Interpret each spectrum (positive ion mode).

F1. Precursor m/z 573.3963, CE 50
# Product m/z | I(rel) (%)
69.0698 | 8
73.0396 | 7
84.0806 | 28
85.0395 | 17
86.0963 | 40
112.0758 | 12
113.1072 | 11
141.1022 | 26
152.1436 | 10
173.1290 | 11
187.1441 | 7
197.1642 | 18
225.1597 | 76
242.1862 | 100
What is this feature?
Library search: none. Formula candidates: C27H53N6O7+ (score 0.57, explains 88%). If right, neutral C27H52N6O7, [M+H]+. If C27H53N6O7+: main product ions: 242.1862 C12H24N3O2+, 225.1597 C12H21N2O2+, 197.1642 C11H21N2O+, 187.1441 C9H19N2O2+, 173.1290 C8H17N2O2+, 152.1436 C10H18N+, 141.1022 C7H13N2O+, 113.1072 C6H13N2+, 112.0758 C6H10NO+, 86.0963 C5H12N+, 85.0395 C3H5N2O+, 84.0806 C5H10N+, 73.0396 C2H5N2O+, 69.0698 C5H9+. tR 4.5 min.

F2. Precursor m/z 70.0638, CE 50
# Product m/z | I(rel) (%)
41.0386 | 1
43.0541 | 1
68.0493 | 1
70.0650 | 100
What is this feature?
Best ion formula, uncertain: C4H8N+. Estimated probability 0.88. tR 4.5 min.
Peaks: 41.0386: C3H5+ (CH3N lost); 43.0541: C3H7+ (HCN lost); 70.0650: C4H8N+ precursor

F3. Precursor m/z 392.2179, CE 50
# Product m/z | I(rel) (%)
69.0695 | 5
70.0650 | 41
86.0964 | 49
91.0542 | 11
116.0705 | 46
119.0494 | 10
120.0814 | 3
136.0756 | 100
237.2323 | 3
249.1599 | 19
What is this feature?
[M+H]+ of C20H29N3O5; a weak lead is Tyr-Ile-Pro, CCC(C)C(NC(=O)C(N)Cc1ccc(O)cc1)C(=O)N1CCCC1C(=O)O or something close to it. Estimated probability 0.53. tR 4.5 min.
Peaks: 69.0695: C5H9+; 70.0650: C4H8N+; 86.0964: C5H12N+; 91.0542: C7H7+; 116.0705: C5H10NO2+; 119.0494: C8H7O+; 136.0756: C8H10NO+; 249.1599: C14H21N2O2+ (C6H9NO3 lost)
Chance of each structure for C20H29N3O5 [M+H]+: Tyr-Ile-Pro, CCC(C)C(NC(=O)C(N)Cc1ccc(O)cc1)C(=O)N1CCCC1C(=O)O 25%; Tyr-Leu-Pro, CC(C)CC(NC(=O)C(N)Cc1ccc(O)cc1)C(=O)N1CCCC1C(=O)O 5%; Leu-Tyr-Pro, CC(C)CC(N)C(=O)NC(Cc1ccc(O)cc1)C(=O)N1CCCC1C(=O)O 3%; Ile-Tyr-Pro, CCC(C)C(N)C(=O)NC(Cc1ccc(O)cc1)C(=O)N1CCCC1C(=O)O 3%; not listed 64%

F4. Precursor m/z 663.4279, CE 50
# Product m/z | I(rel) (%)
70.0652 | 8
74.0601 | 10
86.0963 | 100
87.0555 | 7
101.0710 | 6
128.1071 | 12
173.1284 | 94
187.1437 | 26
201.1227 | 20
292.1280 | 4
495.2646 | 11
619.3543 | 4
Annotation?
Best ion formula, uncertain: C30H59N6O10+. Estimated probability 0.63. tR 4.5 min.
Peaks: 70.0652: C4H8N+; 74.0601: C3H8NO+; 86.0963: C5H12N+; 87.0555: C3H7N2O+; 101.0710: C4H9N2O+; 128.1071: C7H14NO+; 173.1284: C8H17N2O2+; 187.1437: C9H19N2O2+; 201.1227: C9H17N2O3+; 495.2646: C20H39N4O10+ (C10H20N2 lost)
Chance of each structure for C15H29N3O5 [2M+H]+: Thr-Val-Leu, CC(C)CC(NC(=O)C(NC(=O)C(N)C(C)O)C(C)C)C(=O)O 12%; not listed 88%

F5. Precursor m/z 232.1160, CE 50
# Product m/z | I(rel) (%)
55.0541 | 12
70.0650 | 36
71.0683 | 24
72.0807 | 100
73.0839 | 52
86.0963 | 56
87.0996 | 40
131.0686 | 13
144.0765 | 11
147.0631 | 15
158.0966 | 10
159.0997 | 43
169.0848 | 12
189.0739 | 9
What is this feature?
The ion is C13H15N2O2+. The selected precursor is its M+1 isotope peak. The spectrum may be mixed. tR 4.5 min.

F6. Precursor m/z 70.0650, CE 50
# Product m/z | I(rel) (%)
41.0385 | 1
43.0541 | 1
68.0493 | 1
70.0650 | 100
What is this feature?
The ion is C4H8N+. Estimated probability 0.99. tR 4.5 min.
Peaks: 41.0385: C3H5+ (CH3N lost); 43.0541: C3H7+ (HCN lost); 70.0650: C4H8N+ precursor

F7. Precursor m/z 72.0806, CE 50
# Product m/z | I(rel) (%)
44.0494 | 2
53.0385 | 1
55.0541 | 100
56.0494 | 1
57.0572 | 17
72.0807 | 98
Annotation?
The ion is C4H10N+. May be an in-source fragment. Estimated probability 1.00. tR 4.5 min.
Peaks: 55.0541: C4H7+ (NH3 lost); 72.0807: C4H10N+ precursor

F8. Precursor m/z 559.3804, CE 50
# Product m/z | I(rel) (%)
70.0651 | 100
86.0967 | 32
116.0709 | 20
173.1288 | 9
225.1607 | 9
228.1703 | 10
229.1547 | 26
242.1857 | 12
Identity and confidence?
Likely formula C26H47N5O7 ([M+NH4]+, ion C26H51N6O7+). Estimated probability 0.77. tR 4.5 min.
Peaks: 70.0651: C4H8N+; 86.0967: C5H12N+; 116.0709: C5H10NO2+; 173.1288: C8H17N2O2+; 228.1703: C11H22N3O2+; 229.1547: C11H21N2O3+; 242.1857: C12H24N3O2+

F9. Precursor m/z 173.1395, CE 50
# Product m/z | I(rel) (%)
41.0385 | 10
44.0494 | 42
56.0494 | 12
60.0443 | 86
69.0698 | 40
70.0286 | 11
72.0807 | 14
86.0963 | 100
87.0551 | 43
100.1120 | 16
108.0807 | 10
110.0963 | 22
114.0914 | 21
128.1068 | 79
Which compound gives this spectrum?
Likely formula C7H16N4O ([M+H]+, ion C7H17N4O+). Estimated probability 0.89. The spectrum may be mixed. tR 4.5 min.
Peaks: 41.0385: C3H5+ (C4H12N4O lost); 44.0494: C2H6N+ (C5H11N3O lost); 56.0494: C3H6N+ (C4H11N3O lost); 60.0443: C2H6NO+ (C5H11N3 lost); 69.0698: C5H9+ (C2H8N4O lost); 70.0286: C3H4NO+ (C4H13N3 lost); 72.0807: C4H10N+ (C3H7N3O lost); 86.0963: C5H12N+ (C2H5N3O lost); 87.0551: C3H7N2O+ (C4H10N2 lost); 100.1120: C6H14N+ (CH3N3O lost); 114.0914: C6H12NO+ (CH5N3 lost)

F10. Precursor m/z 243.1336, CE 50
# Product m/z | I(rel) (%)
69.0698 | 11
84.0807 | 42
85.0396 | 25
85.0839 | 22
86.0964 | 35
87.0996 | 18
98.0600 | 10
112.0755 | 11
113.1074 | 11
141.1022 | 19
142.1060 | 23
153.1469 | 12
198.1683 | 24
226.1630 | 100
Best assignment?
Likely formula C11H18N2O4 ([M+H]+, ion C11H19N2O4+). The spectrum may be mixed. tR 4.5 min.

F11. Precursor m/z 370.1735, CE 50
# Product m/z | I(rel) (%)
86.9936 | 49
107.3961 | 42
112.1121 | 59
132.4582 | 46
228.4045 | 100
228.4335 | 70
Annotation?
The ion is C15H29KN3O5+. This ion alone may not settle the call. Much of the strong signal is not assigned to this ion. tR 4.5 min.

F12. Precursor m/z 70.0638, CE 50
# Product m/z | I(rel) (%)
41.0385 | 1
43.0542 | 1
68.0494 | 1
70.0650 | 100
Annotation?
Best ion formula, uncertain: C4H8N+. Estimated probability 0.88. tR 4.6 min.
Peaks: 41.0385: C3H5+ (CH3N lost); 43.0542: C3H7+ (HCN lost); 70.0650: C4H8N+ precursor

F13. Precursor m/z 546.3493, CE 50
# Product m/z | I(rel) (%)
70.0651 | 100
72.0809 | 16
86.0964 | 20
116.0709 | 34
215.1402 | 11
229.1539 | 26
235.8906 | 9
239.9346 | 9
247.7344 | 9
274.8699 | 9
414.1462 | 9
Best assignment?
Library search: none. No formula scored well. By mass alone: 116.0709 C5H10NO2+, 86.0964 C5H12N+, 72.0809 C4H10N+, 70.0651 C4H8N+. Possible markers: 86.0964 (leucine or isoleucine immonium), 70.0651 (proline immonium). tR 4.6 min.

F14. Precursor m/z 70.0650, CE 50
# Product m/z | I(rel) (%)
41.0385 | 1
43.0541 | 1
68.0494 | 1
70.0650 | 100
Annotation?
The ion is C4H8N+. Estimated probability 0.99. tR 4.6 min.
Peaks: 41.0385: C3H5+ (CH3N lost); 43.0541: C3H7+ (HCN lost); 70.0650: C4H8N+ precursor

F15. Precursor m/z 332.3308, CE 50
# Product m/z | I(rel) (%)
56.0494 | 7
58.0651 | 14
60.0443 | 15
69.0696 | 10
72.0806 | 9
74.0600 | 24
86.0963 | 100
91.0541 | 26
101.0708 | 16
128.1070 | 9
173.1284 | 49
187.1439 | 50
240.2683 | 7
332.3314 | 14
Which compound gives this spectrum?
[M]+ of C23H42N; probably Benzyl-dimethyl-tetradecylammonium, CCCCCCCCCCCCCC[N+](C)(C)Cc1ccccc1 or a near isomer. Much of the strong signal is not assigned to this ion. The spectrum may be mixed. tR 4.6 min.

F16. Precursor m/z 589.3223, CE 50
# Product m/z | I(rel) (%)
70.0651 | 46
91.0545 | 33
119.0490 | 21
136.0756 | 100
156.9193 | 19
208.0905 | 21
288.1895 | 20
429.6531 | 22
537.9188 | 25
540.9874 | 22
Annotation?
[2M+H]+ of C15H22N2O4; probably H-Tyr-Leu-OH, CC(C)CC(NC(=O)C(N)Cc1ccc(O)cc1)C(=O)O or a near isomer. This ion alone may not settle the call. Estimated probability 0.71. tR 4.6 min.
Peaks: 70.0651: C4H8N+; 91.0545: C7H7+; 119.0490: C8H7O+; 136.0756: C8H10NO+

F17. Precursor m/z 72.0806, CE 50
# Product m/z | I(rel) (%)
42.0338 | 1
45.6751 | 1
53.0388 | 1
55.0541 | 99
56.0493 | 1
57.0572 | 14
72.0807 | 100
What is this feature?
The ion is C4H10N+. May be an in-source fragment. Estimated probability 1.00. tR 4.6 min.
Peaks: 55.0541: C4H7+ (NH3 lost); 72.0807: C4H10N+ precursor

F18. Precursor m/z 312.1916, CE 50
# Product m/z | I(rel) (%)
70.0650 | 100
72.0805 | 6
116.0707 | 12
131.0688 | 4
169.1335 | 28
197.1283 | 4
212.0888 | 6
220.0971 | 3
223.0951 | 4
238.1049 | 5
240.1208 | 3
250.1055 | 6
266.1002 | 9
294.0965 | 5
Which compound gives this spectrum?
[M+H]+ of C15H25N3O4; a weak lead is Pro-Val-Pro, CC(C)C(NC(=O)C1CCCN1)C(=O)N1CCCC1C(=O)O or something close to it. Estimated probability 0.62. tR 4.6 min.
Peaks: 70.0650: C4H8N+; 72.0805: C4H10N+; 116.0707: C5H10NO2+ (C10H16N2O2 lost); 169.1335: C9H17N2O+ (C6H9NO3 lost); 197.1283: C10H17N2O2+ (C5H9NO2 lost)
Chance of each structure for C15H25N3O4 [M+H]+: Pro-Val-Pro, CC(C)C(NC(=O)C1CCCN1)C(=O)N1CCCC1C(=O)O 62%; Val-pro-pro, CC(C)C(N)C(=O)N1CCCC1C(=O)N1CCCC1C(=O)O 6%; not listed 32%

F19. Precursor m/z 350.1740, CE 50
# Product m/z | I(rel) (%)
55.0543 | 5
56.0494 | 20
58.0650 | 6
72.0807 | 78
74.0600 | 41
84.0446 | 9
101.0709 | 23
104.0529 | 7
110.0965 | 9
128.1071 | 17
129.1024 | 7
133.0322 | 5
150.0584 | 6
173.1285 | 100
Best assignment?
[M+H]+ of C14H27N3O5S; a weak lead is Thr-Val-Met, CSCCC(NC(=O)C(NC(=O)C(N)C(C)O)C(C)C)C(=O)O or something close to it. Estimated probability 0.68. tR 4.6 min.
Peaks: 55.0543: C4H7+; 56.0494: C3H6N+; 58.0650: C3H8N+; 72.0807: C4H10N+; 74.0600: C3H8NO+; 84.0446: C4H6NO+; 101.0709: C4H9N2O+; 104.0529: C4H10NS+; 110.0965: C7H12N+; 128.1071: C7H14NO+; 129.1024: C6H13N2O+; 133.0322: C5H9O2S+; 150.0584: C5H12NO2S+; 173.1285: C8H17N2O2+ (C6H11NO3S lost)
Chance of each structure for C14H27N3O5S [M+H]+: Thr-Val-Met, CSCCC(NC(=O)C(NC(=O)C(N)C(C)O)C(C)C)C(=O)O 68%; Val-Thr-Met, CSCCC(NC(=O)C(NC(=O)C(N)C(C)C)C(C)O)C(=O)O 5%; not listed 27%

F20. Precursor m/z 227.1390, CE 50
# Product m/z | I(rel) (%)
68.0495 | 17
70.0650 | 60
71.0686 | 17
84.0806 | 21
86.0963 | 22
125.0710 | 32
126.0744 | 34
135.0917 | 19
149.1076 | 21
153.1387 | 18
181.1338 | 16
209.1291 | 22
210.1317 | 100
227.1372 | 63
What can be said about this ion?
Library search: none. No formula scored well. Mass differences fit H2O to 209.1291, CH2O2 to 181.1338, C2H2O3 to 153.1387. By mass alone: 153.1387 C9H17N2+, 149.1076 C9H13N2+, 135.0917 C8H11N2+, 125.0710 C6H9N2O+, 86.0963 C5H12N+, 84.0806 C5H10N+, 70.0650 C4H8N+, 68.0495 C4H6N+. Possible markers: 86.0963 (leucine or isoleucine immonium), 84.0806 (lysine or pipecolate immonium), 70.0650 (proline immonium). tR 4.6 min.

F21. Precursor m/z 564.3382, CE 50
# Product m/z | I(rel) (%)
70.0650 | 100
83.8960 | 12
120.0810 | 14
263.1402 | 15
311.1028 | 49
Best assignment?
Best ion formula, uncertain: C26H47N5NaO7+. This ion alone may not settle the call. Estimated probability 0.60. tR 4.6 min.
Peaks: 70.0650: C4H8N+; 120.0810: C8H10N+

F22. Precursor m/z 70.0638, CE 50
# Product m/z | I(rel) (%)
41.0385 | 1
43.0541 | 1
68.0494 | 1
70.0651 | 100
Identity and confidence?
Best ion formula, uncertain: C4H8N+. Estimated probability 0.88. tR 4.6 min.
Peaks: 41.0385: C3H5+ (CH3N lost); 43.0541: C3H7+ (HCN lost); 70.0651: C4H8N+ precursor

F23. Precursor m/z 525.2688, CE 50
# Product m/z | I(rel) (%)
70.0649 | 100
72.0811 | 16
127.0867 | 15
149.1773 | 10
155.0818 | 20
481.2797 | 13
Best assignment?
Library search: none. No formula scored well. Mass differences fit CO2 to 481.2797. By mass alone: 155.0818 C7H11N2O2+, 127.0867 C6H11N2O+, 72.0811 C4H10N+, 70.0649 C4H8N+. Possible markers: 70.0649 (proline immonium). tR 4.6 min.

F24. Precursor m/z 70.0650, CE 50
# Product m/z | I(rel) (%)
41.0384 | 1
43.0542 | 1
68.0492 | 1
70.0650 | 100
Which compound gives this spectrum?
The ion is C4H8N+. Estimated probability 0.99. tR 4.7 min.
Peaks: 41.0384: C3H5+ (CH3N lost); 43.0542: C3H7+ (HCN lost); 70.0650: C4H8N+ precursor

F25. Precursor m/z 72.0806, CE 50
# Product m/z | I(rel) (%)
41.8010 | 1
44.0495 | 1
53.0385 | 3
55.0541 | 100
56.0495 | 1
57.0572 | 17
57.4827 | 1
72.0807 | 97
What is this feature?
The ion is C4H10N+. May be an in-source fragment. Estimated probability 1.00. tR 4.7 min.
Peaks: 55.0541: C4H7+ (NH3 lost); 72.0807: C4H10N+ precursor

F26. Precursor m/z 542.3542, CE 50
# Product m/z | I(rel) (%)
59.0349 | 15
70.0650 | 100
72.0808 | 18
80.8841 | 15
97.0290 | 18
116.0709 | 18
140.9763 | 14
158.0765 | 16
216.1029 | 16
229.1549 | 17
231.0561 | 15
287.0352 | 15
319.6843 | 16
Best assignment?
Likely formula C26H47N5O7 ([M+H]+, ion C26H48N5O7+). This scan alone may not settle the call. Estimated probability 0.82. tR 4.7 min.
Peaks: 70.0650: C4H8N+; 72.0808: C4H10N+; 97.0290: C5H5O2+; 116.0709: C5H10NO2+; 229.1549: C11H21N2O3+

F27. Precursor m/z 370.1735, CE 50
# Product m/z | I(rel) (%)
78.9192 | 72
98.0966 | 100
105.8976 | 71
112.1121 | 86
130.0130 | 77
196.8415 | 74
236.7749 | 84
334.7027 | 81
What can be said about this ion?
The ion is C15H29KN3O5+. This ion alone may not settle the call. Much of the strong signal is not assigned to this ion. tR 4.7 min.

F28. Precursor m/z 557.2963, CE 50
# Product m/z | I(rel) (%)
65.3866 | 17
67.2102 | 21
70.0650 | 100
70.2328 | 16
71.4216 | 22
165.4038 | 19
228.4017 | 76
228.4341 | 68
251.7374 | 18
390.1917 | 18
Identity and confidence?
Best ion formula, uncertain: C29H41N4O7+. Much of the strong signal is not assigned to this ion. tR 4.7 min.

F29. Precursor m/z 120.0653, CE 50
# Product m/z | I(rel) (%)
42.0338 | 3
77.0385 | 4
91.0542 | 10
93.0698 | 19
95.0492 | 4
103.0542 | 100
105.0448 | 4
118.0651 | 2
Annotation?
The ion is C4H10NO3+. This scan alone may not settle the call. The spectrum may be mixed. tR 4.7 min.

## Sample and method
Organism or sample type: Escherichia coli
Mass spectrometer: Thermo Orbitrap Exploris 240
Strain: clinical isolate
Material: culture supernatant
Time: 2 h
Dose: 4x MIC
Study: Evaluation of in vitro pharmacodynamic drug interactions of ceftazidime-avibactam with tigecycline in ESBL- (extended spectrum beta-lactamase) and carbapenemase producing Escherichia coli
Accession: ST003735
